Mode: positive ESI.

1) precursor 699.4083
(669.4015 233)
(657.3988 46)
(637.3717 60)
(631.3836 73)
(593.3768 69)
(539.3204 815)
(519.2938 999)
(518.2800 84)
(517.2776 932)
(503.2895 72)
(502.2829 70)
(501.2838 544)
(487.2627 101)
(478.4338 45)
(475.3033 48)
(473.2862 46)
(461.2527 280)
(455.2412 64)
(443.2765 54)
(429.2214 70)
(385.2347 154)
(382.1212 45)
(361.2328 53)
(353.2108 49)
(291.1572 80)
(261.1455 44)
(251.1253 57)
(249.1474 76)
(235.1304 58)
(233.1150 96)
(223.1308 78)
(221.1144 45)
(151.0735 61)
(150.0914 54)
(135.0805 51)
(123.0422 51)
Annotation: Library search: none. No confident formula. Small ions: 150.0914 C9H12NO+, 135.0805 C9H11O+. Retention time: 702 s.

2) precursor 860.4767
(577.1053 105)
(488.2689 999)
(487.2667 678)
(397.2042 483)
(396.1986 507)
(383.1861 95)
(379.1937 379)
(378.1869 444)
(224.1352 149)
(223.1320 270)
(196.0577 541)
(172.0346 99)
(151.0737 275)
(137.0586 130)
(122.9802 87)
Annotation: Ion formula C44H71NNaO14+; adduct and structure open. Class: Macrolides and analogues. Retention time: 705 s.
Peak assignments: 151.0737 C7H12NaO2+; 196.0577 C7H11NNaO4+; 383.1861 C23H27O5+; 396.1986 C18H31NNaO7+; 397.2042 C27H27NO2+•; 487.2667 C26H40NaO7+

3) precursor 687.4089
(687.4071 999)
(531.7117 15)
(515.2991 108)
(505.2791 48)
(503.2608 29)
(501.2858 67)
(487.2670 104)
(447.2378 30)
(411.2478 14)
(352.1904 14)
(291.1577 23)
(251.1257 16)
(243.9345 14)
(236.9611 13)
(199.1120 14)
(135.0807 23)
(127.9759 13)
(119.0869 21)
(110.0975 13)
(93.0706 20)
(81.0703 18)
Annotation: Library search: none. No confident formula. Small ions: 135.0807 C9H11O+, 93.0706 C7H9+, 81.0703 C6H9+. Retention time: 701 s.

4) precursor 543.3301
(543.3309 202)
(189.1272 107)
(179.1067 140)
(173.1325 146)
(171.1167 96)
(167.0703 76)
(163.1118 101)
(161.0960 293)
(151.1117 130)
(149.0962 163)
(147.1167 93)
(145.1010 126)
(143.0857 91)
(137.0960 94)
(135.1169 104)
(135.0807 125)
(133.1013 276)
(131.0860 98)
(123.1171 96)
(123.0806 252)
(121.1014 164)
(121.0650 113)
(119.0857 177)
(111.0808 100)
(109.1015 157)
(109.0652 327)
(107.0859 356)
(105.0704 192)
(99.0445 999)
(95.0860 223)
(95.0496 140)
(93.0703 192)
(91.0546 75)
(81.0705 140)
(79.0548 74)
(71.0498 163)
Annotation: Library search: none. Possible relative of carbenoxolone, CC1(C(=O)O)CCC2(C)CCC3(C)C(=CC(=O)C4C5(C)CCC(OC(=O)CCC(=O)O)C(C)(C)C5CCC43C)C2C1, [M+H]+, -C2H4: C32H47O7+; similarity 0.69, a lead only. Tentative formulas, best first: C32H47O7+ (score 0.25, explains 100%). Small ions: 173.1325 C13H17+, 171.1167 C13H15+, 163.1118 C11H15O+, 151.1117 C10H15O+, 149.0962 C10H13O+, 147.1167 C11H15+, 145.1010 C11H13+, 143.0857 C11H11+, 137.0960 C9H13O+, 135.1169 C10H15+, 135.0807 C9H11O+, 133.1013 C10H13+, 131.0860 C10H11+, 123.1171 C9H15+, 123.0806 C8H11O+, 121.1014 C9H13+, 121.0650 C8H9O+, 119.0857 C9H11+, 111.0808 C7H11O+, 109.1015 C8H13+, 109.0652 C7H9O+, 107.0859 C8H11+, 105.0704 C8H9+, 99.0445 C5H7O2+, 95.0860 C7H11+, 95.0496 C6H7O+, 93.0703 C7H9+, 91.0546 C7H7+, 81.0705 C6H9+, 79.0548 C6H7+, 71.0498 C4H7O+. Retention time: 706 s.

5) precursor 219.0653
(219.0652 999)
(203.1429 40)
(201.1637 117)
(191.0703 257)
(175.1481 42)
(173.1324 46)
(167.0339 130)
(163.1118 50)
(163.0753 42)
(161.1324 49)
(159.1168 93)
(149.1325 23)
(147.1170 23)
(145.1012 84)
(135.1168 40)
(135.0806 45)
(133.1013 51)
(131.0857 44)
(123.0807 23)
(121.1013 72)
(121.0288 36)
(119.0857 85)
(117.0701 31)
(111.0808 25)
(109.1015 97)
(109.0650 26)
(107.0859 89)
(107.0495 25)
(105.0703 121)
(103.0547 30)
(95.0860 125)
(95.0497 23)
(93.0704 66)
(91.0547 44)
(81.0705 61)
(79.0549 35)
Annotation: Ion formula C12H11O4+; adduct and structure open. Retention time: 701 s.

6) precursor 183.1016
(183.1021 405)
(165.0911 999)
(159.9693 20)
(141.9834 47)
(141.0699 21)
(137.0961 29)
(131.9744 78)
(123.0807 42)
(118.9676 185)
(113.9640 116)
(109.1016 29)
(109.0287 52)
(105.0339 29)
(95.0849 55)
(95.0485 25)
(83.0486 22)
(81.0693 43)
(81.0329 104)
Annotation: C10H15O3+; most likely C10H14O3 as [M+H]+. No structure assigned. Retention time: 701 s.
Peak assignments: 81.0329 C5H5O+; 81.0693 C6H9+; 95.0849 C7H11+ (C3H4O3 lost); 109.0287 C6H5O2+ (C4H10O lost); 123.0807 C8H11O+ (C2H4O2 lost); 165.0911 C10H13O2+ (H2O lost); 183.1021 C10H15O3+ (precursor)

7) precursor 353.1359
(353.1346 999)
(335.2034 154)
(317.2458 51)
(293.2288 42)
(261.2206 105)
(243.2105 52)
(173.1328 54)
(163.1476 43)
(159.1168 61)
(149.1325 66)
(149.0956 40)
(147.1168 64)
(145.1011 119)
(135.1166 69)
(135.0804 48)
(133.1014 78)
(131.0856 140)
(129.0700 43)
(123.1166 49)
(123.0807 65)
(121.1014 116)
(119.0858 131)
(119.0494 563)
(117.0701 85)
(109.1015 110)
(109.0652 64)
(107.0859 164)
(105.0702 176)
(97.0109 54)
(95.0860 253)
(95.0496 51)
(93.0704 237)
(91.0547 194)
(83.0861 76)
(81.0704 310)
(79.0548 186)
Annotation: C19H22NaO5+; most likely C19H22O5 as [M+Na]+. No structure assigned. Retention time: 707 s.
Peak assignments: 79.0548 C6H7+; 81.0704 C6H9+; 83.0861 C6H11+; 91.0547 C7H7+; 93.0704 C7H9+; 95.0496 C6H7O+; 95.0860 C7H11+; 105.0702 C8H9+; 107.0859 C8H11+; 109.0652 C7H9O+; 109.1015 C8H13+; 117.0701 C9H9+; 119.0494 C8H7O+; 119.0858 C9H11+; 121.1014 C9H13+; 123.0807 C8H11O+; 123.1166 C9H15+; 129.0700 C10H9+; 131.0856 C10H11+; 133.1014 C10H13+; 135.0804 C9H11O+; 135.1166 C10H15+; 145.1011 C11H13+; 147.1168 C11H15+; 149.0956 C10H13O+; 149.1325 C11H17+; 159.1168 C12H15+; 163.1476 C12H19+; 173.1328 C13H17+; 353.1346 C19H22NaO5+ (precursor)

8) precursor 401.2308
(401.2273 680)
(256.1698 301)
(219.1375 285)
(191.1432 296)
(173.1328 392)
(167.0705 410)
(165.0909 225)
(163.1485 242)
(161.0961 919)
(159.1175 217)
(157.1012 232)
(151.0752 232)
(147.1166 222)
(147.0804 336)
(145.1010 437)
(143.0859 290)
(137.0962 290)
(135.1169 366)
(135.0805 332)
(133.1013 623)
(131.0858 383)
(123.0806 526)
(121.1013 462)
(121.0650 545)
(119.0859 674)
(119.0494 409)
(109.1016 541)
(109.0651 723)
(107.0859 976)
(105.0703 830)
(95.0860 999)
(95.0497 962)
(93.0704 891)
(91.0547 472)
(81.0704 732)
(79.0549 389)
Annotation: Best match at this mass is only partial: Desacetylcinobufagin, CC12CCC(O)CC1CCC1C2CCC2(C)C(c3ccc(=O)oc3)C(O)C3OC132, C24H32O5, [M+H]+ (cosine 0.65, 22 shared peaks). Tentative formulas, best first: C24H33O5+ (score 0.43, explains 100%). Small ions: 173.1328 C13H17+, 163.1485 C12H19+, 159.1175 C12H15+, 157.1012 C12H13+, 147.1166 C11H15+, 145.1010 C11H13+, 143.0859 C11H11+, 137.0962 C9H13O+, 135.1169 C10H15+, 135.0805 C9H11O+, 133.1013 C10H13+, 131.0858 C10H11+, 123.0806 C8H11O+, 121.1013 C9H13+, 121.0650 C8H9O+, 119.0859 C9H11+, 109.1016 C8H13+, 109.0651 C7H9O+, 107.0859 C8H11+, 105.0703 C8H9+, 95.0860 C7H11+, 95.0497 C6H7O+, 93.0704 C7H9+, 91.0547 C7H7+, 81.0704 C6H9+, 79.0549 C6H7+. Often a marker: 91.0547 (benzyl or tropylium); isomers are possible. Retention time: 709 s.

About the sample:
Acquired on: Q Exactive
Preparation in this study: Agar plate cultures extracted with ethyl acetate, dried, redissolved in methanol; Vanquish UHPLC, C18 column, water/acetonitrile with formic acid gradient, Q Exactive Orbitrap, mixed polarity mode.
Run type: medium control
Medium: modified maltose-yeast extract-malt extract agar
Project: Metabolomics of plant pathogen Streptomyces sp. 11-1-2
MassIVE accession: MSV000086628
